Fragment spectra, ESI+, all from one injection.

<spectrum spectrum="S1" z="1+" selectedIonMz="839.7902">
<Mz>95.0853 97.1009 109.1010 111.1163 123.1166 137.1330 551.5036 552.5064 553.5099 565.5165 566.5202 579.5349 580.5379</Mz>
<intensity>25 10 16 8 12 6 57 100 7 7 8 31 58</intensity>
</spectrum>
Best ion formula, uncertain: C52H104NO6+. What was isolated is the M+1 isotope of that ion. Elutes at 21.2 min. Energy setting: 30.

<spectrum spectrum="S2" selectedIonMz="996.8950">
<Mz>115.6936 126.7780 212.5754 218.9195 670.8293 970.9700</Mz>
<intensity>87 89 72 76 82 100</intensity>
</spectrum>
Best ion formula, uncertain: C64H118NO6+. Much of the strong signal is not assigned to this ion. Elutes at 21.2 min. Energy setting: 30.

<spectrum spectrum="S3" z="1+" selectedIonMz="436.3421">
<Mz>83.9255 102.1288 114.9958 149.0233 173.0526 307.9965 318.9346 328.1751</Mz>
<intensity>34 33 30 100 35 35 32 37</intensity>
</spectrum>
Best ion formula, uncertain: C26H46NO4+. Much of the strong signal is not assigned to this ion. Elutes at 21.2 min. Energy setting: 30.

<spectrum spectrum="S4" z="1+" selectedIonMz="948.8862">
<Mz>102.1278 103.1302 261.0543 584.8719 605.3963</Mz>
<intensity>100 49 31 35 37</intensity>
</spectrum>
Best ion formula, uncertain: C60H116NO6+. What was isolated is the M+2 isotope of that ion. Elutes at 21.2 min. Energy setting: 30.

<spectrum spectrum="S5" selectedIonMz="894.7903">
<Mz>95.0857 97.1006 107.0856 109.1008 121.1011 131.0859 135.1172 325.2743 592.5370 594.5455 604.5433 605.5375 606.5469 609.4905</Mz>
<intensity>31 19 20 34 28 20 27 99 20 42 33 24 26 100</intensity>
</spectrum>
Best ion formula, uncertain: C58H104NO5+. The spectrum may be mixed. Elutes at 21.2 min. Energy setting: 30.

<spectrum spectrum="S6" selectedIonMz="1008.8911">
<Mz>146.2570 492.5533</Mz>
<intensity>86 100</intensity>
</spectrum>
Best ion formula, uncertain: C63H119NNaO6+. This ion alone may not settle the call. Elutes at 21.2 min. Energy setting: 30.

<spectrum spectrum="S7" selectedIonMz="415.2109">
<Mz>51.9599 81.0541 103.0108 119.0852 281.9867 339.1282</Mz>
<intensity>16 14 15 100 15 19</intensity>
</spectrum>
Best ion formula, uncertain: C24H31O6+. A better scan would help confirm this. Elutes at 21.2 min. Energy setting: 30.
Annotated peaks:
  119.0852 C9H11+
Candidates, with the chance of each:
  21% Schizandrin, COc1cc2c(c(OC)c1OC)-c1c(cc(OC)c(OC)c1OC)CC(C)(O)C(C)C2 as [M+H-H2O]+
  5% Dimethyldibenzylidene sorbitol, Cc1ccc(C2OC3COC(c4ccc(C)c(C)c4)OC3C(C(O)CO)O2)cc1C as [M+H]+
  74% not listed

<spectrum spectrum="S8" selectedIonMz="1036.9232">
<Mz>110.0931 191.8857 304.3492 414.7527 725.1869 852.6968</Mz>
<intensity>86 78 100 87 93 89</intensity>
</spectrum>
Best ion formula, uncertain: C65H123NNaO6+. This ion alone may not settle the call. Much of the strong signal is not assigned to this ion. Elutes at 21.2 min. Energy setting: 30.

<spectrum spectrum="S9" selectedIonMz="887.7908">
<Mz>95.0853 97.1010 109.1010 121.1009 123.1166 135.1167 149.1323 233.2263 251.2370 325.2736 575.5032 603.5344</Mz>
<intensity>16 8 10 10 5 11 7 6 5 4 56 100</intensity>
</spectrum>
Best ion formula, uncertain: C56H104NO6+. Elutes at 21.2 min. Energy setting: 30.

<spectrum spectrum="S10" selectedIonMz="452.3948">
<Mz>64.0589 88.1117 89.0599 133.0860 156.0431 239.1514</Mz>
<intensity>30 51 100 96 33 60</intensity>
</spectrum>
Best ion formula, uncertain: C24H54NO6+. Class: Organooxygen compounds. Elutes at 21.2 min. Energy setting: 30.

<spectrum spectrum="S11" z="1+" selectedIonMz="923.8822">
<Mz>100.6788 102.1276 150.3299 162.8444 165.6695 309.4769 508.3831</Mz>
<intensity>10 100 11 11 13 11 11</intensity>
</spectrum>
Best ion formula, uncertain: C58H116NO6+. What was isolated is the M+1 isotope of that ion. Elutes at 21.2 min. Energy setting: 30.

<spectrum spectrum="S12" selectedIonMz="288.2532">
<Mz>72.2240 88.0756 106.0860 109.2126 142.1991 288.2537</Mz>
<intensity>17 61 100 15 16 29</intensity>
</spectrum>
[M+H]+ of C16H33NO3; probably Lauryl diethanolamide, CCCCCCCCCCCC(=O)N(CCO)CCO or a near isomer. Elutes at 21.2 min. Energy setting: 30.
Annotated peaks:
  88.0756 C4H10NO+
  106.0860 C4H12NO2+ loss of C12H22O
  288.2537 C16H34NO3+ (precursor)
Candidates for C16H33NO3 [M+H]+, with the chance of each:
  39% Lauryl diethanolamide, CCCCCCCCCCCC(=O)N(CCO)CCO
  61% not listed

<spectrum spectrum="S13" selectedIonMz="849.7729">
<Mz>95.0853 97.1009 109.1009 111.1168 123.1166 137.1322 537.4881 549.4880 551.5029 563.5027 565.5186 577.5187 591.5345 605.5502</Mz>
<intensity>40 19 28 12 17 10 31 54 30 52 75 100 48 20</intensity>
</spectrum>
Best ion formula, uncertain: C53H102NO6+. Elutes at 21.2 min. Energy setting: 30.

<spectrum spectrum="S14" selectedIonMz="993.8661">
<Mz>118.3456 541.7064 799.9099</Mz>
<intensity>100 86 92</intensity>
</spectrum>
Best ion formula, uncertain: C64H114NO6+. What was isolated is the M+1 isotope of that ion. Elutes at 21.2 min. Energy setting: 30.

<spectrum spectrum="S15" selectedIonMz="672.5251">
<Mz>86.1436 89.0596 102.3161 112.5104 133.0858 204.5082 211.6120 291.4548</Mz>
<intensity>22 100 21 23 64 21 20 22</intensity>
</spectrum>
Best ion formula, uncertain: C34H74NO11+. Elutes at 21.2 min. Energy setting: 30.
Annotated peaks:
  89.0596 C4H9O2+
  133.0858 C6H13O3+
Candidates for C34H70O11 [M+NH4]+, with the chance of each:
  20% CCCCCCCCCCCCCCOCCOCCOCCOCCOCCOCCOCCOCCOCCOCCO
  80% not listed

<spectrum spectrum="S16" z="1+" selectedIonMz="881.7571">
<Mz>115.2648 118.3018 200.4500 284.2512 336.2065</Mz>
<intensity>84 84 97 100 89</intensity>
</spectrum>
Best ion formula, uncertain: C55H102NaO6+. This ion alone may not settle the call. Much of the strong signal is not assigned to this ion. Elutes at 21.2 min. Energy setting: 30.

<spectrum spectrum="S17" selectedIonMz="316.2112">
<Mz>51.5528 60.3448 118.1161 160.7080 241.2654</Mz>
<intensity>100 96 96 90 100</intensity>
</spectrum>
Best ion formula, uncertain: C16H30NO5+. A better scan would help confirm this. Much of the strong signal is not assigned to this ion. Elutes at 21.2 min. Energy setting: 30.

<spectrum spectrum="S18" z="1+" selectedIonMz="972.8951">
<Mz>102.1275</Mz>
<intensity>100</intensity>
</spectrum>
Best ion formula, uncertain: C62H118NO6+. Elutes at 21.2 min. Energy setting: 30.

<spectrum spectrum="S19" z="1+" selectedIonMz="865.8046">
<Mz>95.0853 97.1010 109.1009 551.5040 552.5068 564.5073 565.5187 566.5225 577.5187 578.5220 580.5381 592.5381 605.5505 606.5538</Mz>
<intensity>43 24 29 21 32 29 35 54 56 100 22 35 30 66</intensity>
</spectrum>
Composition C54H106NO6+; not identified further. What was isolated is the M+1 isotope of that ion. Elutes at 21.2 min. Energy setting: 30.

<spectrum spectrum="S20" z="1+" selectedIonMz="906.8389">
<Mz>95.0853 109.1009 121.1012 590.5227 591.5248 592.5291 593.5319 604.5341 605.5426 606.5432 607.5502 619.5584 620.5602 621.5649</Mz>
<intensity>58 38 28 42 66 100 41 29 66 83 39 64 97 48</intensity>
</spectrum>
Best ion formula, uncertain: C57H110NO6+. What was isolated is the M+2 isotope of that ion. Elutes at 21.2 min. Energy setting: 30.

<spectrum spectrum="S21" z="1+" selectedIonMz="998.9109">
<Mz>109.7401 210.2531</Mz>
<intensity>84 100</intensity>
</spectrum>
Best ion formula, uncertain: C64H120NO6+. A better scan would help confirm this. Much of the strong signal is not assigned to this ion. Elutes at 21.2 min. Energy setting: 30.

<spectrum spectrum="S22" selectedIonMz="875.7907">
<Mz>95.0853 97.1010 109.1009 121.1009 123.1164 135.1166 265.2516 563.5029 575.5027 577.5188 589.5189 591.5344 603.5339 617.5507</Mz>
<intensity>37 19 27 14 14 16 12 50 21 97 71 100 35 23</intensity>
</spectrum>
Best ion formula, uncertain: C55H104NO6+. Elutes at 21.2 min. Energy setting: 30.

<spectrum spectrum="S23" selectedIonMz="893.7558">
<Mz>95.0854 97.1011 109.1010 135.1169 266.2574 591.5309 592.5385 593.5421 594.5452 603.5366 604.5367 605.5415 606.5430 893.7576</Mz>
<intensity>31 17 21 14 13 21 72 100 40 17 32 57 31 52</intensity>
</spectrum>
Best ion formula, uncertain: C56H102NaO6+. The spectrum may be mixed. Elutes at 21.2 min. Energy setting: 30.

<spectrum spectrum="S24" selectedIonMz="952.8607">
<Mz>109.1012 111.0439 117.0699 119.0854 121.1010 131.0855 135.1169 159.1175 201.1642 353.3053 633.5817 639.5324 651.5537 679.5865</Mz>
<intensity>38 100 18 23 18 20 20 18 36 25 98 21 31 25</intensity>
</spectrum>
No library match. No formula scored well. Low-mass fragments fit 135.1169 C10H15+, 131.0855 C10H11+, 121.1010 C9H13+, 119.0854 C9H11+, 117.0699 C9H9+, 111.0439 C6H7O2+, 109.1012 C8H13+. The spectrum may be mixed. Elutes at 21.2 min. Energy setting: 30.

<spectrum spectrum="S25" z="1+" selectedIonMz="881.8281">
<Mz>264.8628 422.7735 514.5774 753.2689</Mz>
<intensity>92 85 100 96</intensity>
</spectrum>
Composition C54H109N2O6+; not identified further. This ion alone may not settle the call. The spectrum may be mixed. Elutes at 21.2 min. Energy setting: 30.

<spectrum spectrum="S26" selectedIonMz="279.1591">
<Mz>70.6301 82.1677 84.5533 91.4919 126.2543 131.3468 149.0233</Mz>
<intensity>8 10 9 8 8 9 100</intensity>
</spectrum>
[M+H]+ of C16H22O4; a weak lead is Dibutyl phthalate, CCCCOC(=O)c1ccccc1C(=O)OCCCC or something close to it. Class: Benzene and substituted derivatives. A better scan would help confirm this. Elutes at 21.2 min. Energy setting: 30.
Annotated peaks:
  149.0233 C8H5O3+ loss of C8H18O
Candidates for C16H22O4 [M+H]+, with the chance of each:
  29% Dibutyl phthalate, CCCCOC(=O)c1ccccc1C(=O)OCCCC
  9% Diisobutyl phthalate, CC(C)COC(=O)c1ccccc1C(=O)OCC(C)C
  6% Octyl hydrogen phthalate, CCCCCCCCOC(=O)c1ccccc1C(=O)O
  56% not listed

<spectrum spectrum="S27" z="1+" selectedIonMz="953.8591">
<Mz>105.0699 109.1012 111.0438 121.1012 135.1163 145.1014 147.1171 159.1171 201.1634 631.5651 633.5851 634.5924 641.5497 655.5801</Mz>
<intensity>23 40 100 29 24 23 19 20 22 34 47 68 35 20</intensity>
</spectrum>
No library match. No formula scored well. Low-mass fragments fit 147.1171 C11H15+, 135.1163 C10H15+, 121.1012 C9H13+, 111.0438 C6H7O2+, 109.1012 C8H13+, 105.0699 C8H9+. The spectrum may be mixed. Elutes at 21.2 min. Energy setting: 30.

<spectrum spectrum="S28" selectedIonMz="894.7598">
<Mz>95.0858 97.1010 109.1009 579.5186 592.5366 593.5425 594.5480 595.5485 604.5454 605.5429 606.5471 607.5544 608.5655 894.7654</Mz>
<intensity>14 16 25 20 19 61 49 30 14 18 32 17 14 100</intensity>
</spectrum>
Best ion formula, uncertain: C56H102NaO6+. What was isolated is the M+1 isotope of that ion. The spectrum may be mixed. Elutes at 21.2 min. Energy setting: 30.

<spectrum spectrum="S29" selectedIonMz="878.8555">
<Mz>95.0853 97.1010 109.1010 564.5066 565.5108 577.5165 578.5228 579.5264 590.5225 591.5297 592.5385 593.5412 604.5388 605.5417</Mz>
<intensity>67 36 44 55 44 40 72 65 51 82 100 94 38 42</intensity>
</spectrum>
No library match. No formula scored well. Low-mass fragments fit 109.1010 C8H13+, 97.1010 C7H13+, 95.0853 C7H11+. Elutes at 21.2 min. Energy setting: 30.

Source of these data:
MS platform: Thermo Orbitrap ID-X Tribrid
Run type: pooled QC
Method: positive mode lipidomics, C18
This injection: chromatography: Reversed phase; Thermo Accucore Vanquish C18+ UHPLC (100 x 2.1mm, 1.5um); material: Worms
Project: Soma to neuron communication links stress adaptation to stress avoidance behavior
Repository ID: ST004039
